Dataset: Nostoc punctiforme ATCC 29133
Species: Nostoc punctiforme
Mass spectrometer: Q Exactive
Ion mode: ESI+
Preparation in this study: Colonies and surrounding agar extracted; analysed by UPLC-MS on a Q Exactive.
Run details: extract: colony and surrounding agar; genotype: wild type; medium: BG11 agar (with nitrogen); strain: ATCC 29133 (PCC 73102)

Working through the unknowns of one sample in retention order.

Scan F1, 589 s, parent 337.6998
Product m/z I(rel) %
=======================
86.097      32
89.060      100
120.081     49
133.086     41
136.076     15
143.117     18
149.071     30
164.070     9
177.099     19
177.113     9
Small ions: 136.076 C8H10NO+, 120.081 C8H10N+, 89.060 C4H9O2+, 86.097 C5H12N+. Possible markers: 136.076 (tyrosine immonium), 120.081 (phenylalanine immonium), 89.060 (polyethylene glycol unit).

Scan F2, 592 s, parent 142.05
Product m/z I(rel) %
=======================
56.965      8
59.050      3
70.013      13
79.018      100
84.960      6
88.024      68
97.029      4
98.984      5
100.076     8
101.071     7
Small ions: 79.018 C5H3O+.

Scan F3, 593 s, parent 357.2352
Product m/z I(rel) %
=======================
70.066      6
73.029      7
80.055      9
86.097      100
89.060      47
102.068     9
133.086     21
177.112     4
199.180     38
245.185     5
Small ions: 89.060 C4H9O2+, 86.097 C5H12N+, 73.029 C3H5O2+, 70.066 C4H8N+. Possible markers: 89.060 (polyethylene glycol unit), 86.097 (leucine or isoleucine immonium).

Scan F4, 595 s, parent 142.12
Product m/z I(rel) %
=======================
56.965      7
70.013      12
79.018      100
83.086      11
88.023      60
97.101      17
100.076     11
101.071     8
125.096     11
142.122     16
No confident match or formula.

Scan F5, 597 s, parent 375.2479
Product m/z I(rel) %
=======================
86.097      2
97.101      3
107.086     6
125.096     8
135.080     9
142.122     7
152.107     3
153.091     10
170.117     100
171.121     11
Small ions: 125.096 C8H13O+, 107.086 C8H11+.

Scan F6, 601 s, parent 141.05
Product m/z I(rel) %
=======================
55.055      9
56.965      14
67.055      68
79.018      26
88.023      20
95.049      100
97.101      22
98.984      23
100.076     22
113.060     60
Small ions: 67.055 C5H7+, 55.055 C4H7+.

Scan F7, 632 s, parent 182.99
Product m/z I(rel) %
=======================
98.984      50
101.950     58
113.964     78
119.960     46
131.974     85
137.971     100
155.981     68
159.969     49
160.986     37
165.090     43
Reads as inorganic or metal-containing ion.

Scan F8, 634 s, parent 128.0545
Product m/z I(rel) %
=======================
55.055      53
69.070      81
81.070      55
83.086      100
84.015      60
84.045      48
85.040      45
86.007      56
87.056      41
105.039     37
Small ions: 81.070 C6H9+, 69.070 C5H9+.
